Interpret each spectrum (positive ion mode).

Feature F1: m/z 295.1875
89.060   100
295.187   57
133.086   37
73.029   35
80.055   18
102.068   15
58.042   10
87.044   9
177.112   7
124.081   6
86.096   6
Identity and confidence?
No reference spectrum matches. No confident formula. By mass alone: 89.060 C4H9O2+, 87.044 C4H7O2+, 86.096 C5H12N+, 73.029 C3H5O2+. Commonly read as 89.060 (polyethylene glycol unit), though other structures fit. RT 181 s.

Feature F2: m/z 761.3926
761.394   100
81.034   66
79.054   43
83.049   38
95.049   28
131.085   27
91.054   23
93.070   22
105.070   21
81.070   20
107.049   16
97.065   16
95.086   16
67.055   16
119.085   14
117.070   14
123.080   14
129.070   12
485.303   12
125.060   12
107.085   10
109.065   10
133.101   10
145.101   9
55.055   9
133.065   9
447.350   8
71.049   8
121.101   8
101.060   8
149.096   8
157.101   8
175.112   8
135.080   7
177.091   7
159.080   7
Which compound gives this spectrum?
[M+K]+ of C32H66O17, probably HO-PEG16-OH, OCCOCCOCCOCCOCCOCCOCCOCCOCCOCCOCCOCCOCCOCCOCCOCCO. This ion alone may not settle the call. RT 196 s.
Peak assignments: 55.055: C4H7+; 67.055: C5H7+; 71.049: C4H7O+; 79.054: C6H7+; 81.034: C5H5O+; 81.070: C6H9+; 83.049: C5H7O+; 91.054: C7H7+; 93.070: C7H9+; 95.049: C6H7O+; 95.086: C7H11+; 97.065: C6H9O+; 101.060: C5H9O2+; 105.070: C8H9+; 107.049: C7H7O+; 107.085: C8H11+; 109.065: C7H9O+; 117.070: C9H9+; 119.085: C9H11+; 121.101: C9H13+; 123.080: C8H11O+; 125.060: C7H9O2+; 129.070: C10H9+; 131.085: C10H11+; 133.065: C9H9O+; 135.080: C9H11O+; 145.101: C11H13+; 149.096: C10H13O+; 157.101: C12H13+; 159.080: C11H11O+; 175.112: C12H15O+; 177.091: C11H13O2+; 761.394: C32H66KO17+ precursor

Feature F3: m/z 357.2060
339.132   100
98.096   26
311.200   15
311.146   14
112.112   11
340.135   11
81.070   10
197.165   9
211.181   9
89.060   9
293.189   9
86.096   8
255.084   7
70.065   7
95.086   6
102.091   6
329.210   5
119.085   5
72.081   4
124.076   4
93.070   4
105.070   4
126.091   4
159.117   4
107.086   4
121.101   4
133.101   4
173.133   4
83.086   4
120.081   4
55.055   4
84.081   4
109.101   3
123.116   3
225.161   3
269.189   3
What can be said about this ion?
Ion formula C22H29O4+; adduct and structure open. This ion alone may not settle the call. Some main peaks are unassigned, so the spectrum may be mixed. RT 223 s.

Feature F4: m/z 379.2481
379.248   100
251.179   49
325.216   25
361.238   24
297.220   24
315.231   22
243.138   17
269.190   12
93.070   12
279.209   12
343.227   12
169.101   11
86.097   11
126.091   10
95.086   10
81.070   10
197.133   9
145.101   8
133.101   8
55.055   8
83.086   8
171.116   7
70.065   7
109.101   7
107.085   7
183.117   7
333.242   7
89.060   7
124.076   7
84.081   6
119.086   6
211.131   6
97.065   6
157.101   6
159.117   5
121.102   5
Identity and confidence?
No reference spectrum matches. Ranked ion formulas (unconfirmed): C23H31N4O+ (91% of fragment height). Precursor loses H2O to 361.238, 2 H2O to 343.227, 3 H2O to 325.216, CH2O2 + H2O to 315.231. By mass alone: 171.116 C13H15+, 169.101 C13H13+, 159.117 C12H15+, 157.101 C12H13+, 145.101 C11H13+, 126.091 C7H12NO+, 121.102 C9H13+, 119.086 C9H11+, 109.101 C8H13+, 107.085 C8H11+, 95.086 C7H11+, 93.070 C7H9+, 89.060 C4H9O2+, 86.097 C5H12N+, 84.081 C5H10N+, 83.086 C6H11+, 81.070 C6H9+, 70.065 C4H8N+, 55.055 C4H7+. Commonly read as 86.097 (leucine or isoleucine immonium), though other structures fit. RT 248 s.

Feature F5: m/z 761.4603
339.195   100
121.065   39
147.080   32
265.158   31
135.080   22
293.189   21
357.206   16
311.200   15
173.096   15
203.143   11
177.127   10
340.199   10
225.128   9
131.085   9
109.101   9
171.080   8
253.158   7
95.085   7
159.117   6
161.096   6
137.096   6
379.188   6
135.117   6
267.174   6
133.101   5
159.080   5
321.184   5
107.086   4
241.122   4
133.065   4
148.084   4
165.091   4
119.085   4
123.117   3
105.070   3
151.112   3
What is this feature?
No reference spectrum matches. No confident formula. By mass alone: 159.117 C12H15+, 135.117 C10H15+, 131.085 C10H11+, 109.101 C8H13+, 95.085 C7H11+. RT 263 s.

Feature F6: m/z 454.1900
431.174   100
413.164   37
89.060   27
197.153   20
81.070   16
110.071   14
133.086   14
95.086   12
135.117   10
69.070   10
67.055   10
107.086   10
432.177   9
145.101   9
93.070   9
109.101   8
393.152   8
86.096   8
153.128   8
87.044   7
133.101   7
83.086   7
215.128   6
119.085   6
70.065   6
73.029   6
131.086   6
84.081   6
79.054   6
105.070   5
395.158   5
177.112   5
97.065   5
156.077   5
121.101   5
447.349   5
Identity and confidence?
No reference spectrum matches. No confident formula. By mass alone: 153.128 C10H17O+, 145.101 C11H13+, 135.117 C10H15+, 131.086 C10H11+, 121.101 C9H13+, 119.085 C9H11+, 109.101 C8H13+, 107.086 C8H11+, 105.070 C8H9+, 95.086 C7H11+, 93.070 C7H9+, 89.060 C4H9O2+, 87.044 C4H7O2+, 86.096 C5H12N+, 84.081 C5H10N+, 83.086 C6H11+, 81.070 C6H9+, 79.054 C6H7+, 73.029 C3H5O2+, 70.065 C4H8N+, 69.070 C5H9+, 67.055 C5H7+. Commonly read as 89.060 (polyethylene glycol unit), though other structures fit. RT 266 s.

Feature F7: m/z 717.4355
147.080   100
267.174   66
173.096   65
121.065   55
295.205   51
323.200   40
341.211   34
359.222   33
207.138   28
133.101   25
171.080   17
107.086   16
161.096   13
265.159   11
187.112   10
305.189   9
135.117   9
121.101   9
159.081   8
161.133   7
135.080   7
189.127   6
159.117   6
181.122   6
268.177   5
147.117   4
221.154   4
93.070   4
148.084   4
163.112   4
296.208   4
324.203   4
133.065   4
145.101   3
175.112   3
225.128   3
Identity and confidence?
Tentative composition C44H61O8+. RT 271 s.
Peak assignments: 93.070: C7H9+; 107.086: C8H11+; 121.065: C8H9O+; 121.101: C9H13+; 135.080: C9H11O+; 135.117: C10H15+; 147.080: C10H11O+; 147.117: C11H15+; 159.081: C11H11O+; 159.117: C12H15+; 161.096: C11H13O+; 161.133: C12H17+; 171.080: C12H11O+; 173.096: C12H13O+; 181.122: C11H17O2+; 187.112: C13H15O+; 189.127: C13H17O+; 207.138: C13H19O2+; 221.154: C14H21O2+; 265.159: C19H21O+; 267.174: C19H23O+; 295.205: C21H27O+; 305.189: C22H25O+; 323.200: C22H27O2+; 341.211: C22H29O3+; 359.222: C22H31O4+

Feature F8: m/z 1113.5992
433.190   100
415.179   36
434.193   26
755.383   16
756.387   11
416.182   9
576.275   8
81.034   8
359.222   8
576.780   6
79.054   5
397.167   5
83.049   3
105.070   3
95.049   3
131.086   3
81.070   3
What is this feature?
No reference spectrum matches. No confident formula. By mass alone: 81.034 C5H5O+, 79.054 C6H7+. RT 274 s.

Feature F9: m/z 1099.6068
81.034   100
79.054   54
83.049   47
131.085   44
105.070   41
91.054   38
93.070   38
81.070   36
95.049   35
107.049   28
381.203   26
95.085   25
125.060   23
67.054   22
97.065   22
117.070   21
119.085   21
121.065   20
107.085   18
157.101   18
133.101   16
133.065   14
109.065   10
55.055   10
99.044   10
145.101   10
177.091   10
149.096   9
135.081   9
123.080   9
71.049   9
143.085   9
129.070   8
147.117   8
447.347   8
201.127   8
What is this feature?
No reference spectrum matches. No confident formula. By mass alone: 157.101 C12H13+, 149.096 C10H13O+, 147.117 C11H15+, 145.101 C11H13+, 143.085 C11H11+, 135.081 C9H11O+, 131.085 C10H11+, 129.070 C10H9+, 121.065 C8H9O+, 119.085 C9H11+, 117.070 C9H9+, 107.085 C8H11+, 105.070 C8H9+, 99.044 C5H7O2+, 97.065 C6H9O+, 95.085 C7H11+, 95.049 C6H7O+, 93.070 C7H9+, 91.054 C7H7+, 83.049 C5H7O+, 81.070 C6H9+, 81.034 C5H5O+, 79.054 C6H7+, 71.049 C4H7O+, 67.054 C5H7+, 55.055 C4H7+. Commonly read as 91.054 (benzyl or tropylium), though other structures fit. RT 275 s.

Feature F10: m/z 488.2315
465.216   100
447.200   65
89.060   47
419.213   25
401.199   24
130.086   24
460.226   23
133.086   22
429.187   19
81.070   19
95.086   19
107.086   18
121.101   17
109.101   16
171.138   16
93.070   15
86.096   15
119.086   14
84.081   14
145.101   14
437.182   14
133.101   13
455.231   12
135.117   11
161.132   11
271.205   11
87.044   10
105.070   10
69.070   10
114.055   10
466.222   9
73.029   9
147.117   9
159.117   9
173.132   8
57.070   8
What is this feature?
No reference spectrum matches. No confident formula. By mass alone: 173.132 C13H17+, 171.138 C10H19O2+, 161.132 C12H17+, 159.117 C12H15+, 147.117 C11H15+, 145.101 C11H13+, 135.117 C10H15+, 130.086 C6H12NO2+, 121.101 C9H13+, 119.086 C9H11+, 114.055 C5H8NO2+, 109.101 C8H13+, 107.086 C8H11+, 105.070 C8H9+, 95.086 C7H11+, 93.070 C7H9+, 89.060 C4H9O2+, 87.044 C4H7O2+, 86.096 C5H12N+, 84.081 C5H10N+, 81.070 C6H9+, 73.029 C3H5O2+, 69.070 C5H9+, 57.070 C4H9+. Commonly read as 89.060 (polyethylene glycol unit), though other structures fit. RT 287 s.

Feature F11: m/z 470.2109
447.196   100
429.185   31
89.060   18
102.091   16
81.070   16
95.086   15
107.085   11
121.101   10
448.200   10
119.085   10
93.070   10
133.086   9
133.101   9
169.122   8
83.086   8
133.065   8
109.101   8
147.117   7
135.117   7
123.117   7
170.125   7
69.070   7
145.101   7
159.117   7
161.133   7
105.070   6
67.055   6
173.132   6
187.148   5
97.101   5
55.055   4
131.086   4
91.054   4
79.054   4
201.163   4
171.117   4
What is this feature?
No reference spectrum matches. No confident formula. By mass alone: 173.132 C13H17+, 161.133 C12H17+, 159.117 C12H15+, 147.117 C11H15+, 145.101 C11H13+, 135.117 C10H15+, 123.117 C9H15+, 121.101 C9H13+, 119.085 C9H11+, 109.101 C8H13+, 107.085 C8H11+, 105.070 C8H9+, 97.101 C7H13+, 95.086 C7H11+, 93.070 C7H9+, 89.060 C4H9O2+, 83.086 C6H11+, 81.070 C6H9+, 69.070 C5H9+, 67.055 C5H7+. Commonly read as 89.060 (polyethylene glycol unit), though other structures fit. RT 289 s.

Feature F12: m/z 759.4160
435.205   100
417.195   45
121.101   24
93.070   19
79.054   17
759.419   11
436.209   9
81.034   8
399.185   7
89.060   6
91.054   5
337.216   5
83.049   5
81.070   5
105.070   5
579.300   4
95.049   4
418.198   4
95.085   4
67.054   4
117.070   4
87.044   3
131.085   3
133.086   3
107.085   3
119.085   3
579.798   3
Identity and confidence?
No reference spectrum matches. Ranked ion formulas (unconfirmed): C38H63O15+ (100% of fragment height). The first would be C38H62O15 as [M+H]+. If C38H63O15+: peaks explained: 579.300 C27H47O13+, 435.205 C16H35O13+, 417.195 C16H33O12+, 399.185 C16H31O11+, 337.216 C23H29O2+, 121.101 C9H13+, 105.070 C8H9+, 95.049 C6H7O+, 93.070 C7H9+, 91.054 C7H7+, 89.060 C4H9O2+, 83.049 C5H7O+, 81.070 C6H9+, 81.034 C5H5O+, 79.054 C6H7+. RT 291 s.

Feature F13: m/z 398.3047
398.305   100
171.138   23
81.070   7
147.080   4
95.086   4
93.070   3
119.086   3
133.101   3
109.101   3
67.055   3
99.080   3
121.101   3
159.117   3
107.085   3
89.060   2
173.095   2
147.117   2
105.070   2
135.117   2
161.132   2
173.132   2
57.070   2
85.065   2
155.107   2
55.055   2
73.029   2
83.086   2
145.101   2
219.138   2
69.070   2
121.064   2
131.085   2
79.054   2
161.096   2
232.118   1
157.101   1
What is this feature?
Tentative composition C26H40NO2+. RT 291 s.
Peak assignments: 55.055: C4H7+; 57.070: C4H9+; 67.055: C5H7+; 69.070: C5H9+; 73.029: C3H5O2+; 79.054: C6H7+; 81.070: C6H9+; 83.086: C6H11+; 85.065: C5H9O+; 93.070: C7H9+; 95.086: C7H11+; 99.080: C6H11O+; 105.070: C8H9+; 107.085: C8H11+; 109.101: C8H13+; 119.086: C9H11+; 121.064: C8H9O+; 121.101: C9H13+; 131.085: C10H11+; 135.117: C10H15+; 145.101: C11H13+; 147.080: C10H11O+; 147.117: C11H15+; 155.107: C9H15O2+; 157.101: C12H13+; 159.117: C12H15+; 161.096: C11H13O+; 161.132: C12H17+; 171.138: C10H19O2+; 173.095: C12H13O+; 173.132: C13H17+; 219.138: C14H19O2+; 398.305: C26H40NO2+ precursor

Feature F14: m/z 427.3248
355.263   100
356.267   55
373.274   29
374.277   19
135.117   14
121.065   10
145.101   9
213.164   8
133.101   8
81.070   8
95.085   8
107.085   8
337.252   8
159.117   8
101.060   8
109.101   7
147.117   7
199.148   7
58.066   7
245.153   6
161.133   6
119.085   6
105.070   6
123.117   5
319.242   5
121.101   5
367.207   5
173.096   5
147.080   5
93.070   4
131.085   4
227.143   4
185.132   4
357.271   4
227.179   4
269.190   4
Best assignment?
[M+NH4]+ of C24H40O5; best candidate, uncertain: cholic acid, CC(CCC(=O)O)C1CCC2C3C(O)CC4CC(O)CCC4(C)C3CC(O)C12C. What was isolated is the M+1 isotope of that ion. RT 297 s.

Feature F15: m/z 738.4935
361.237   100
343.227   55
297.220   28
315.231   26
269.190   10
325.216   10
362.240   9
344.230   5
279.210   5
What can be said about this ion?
Tentative composition C44H68NO8+. This ion alone may not settle the call. RT 297 s.
Peak assignments: 269.190: C19H25O+; 279.210: C21H27+; 297.220: C21H29O+; 315.231: C21H31O2+; 325.216: C22H29O2+; 343.227: C22H31O3+; 361.237: C22H33O4+

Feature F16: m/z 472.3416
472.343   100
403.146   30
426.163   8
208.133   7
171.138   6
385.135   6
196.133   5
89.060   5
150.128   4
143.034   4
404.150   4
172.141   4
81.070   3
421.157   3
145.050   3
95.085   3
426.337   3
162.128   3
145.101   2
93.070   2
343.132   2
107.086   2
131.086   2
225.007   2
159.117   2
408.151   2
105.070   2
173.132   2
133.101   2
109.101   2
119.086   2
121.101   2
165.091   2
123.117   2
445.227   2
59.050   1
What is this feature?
Tentative composition C29H46NO4+. RT 315 s.

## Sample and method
Species: Homo sapiens
MS platform: Q Exactive
Study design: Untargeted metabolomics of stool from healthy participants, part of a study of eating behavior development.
Material: stool
Clinical group: healthy
Extract: ethanol-water (9:1)
Method: C18 RP-UHPLC, Q Exactive, positive mode
Data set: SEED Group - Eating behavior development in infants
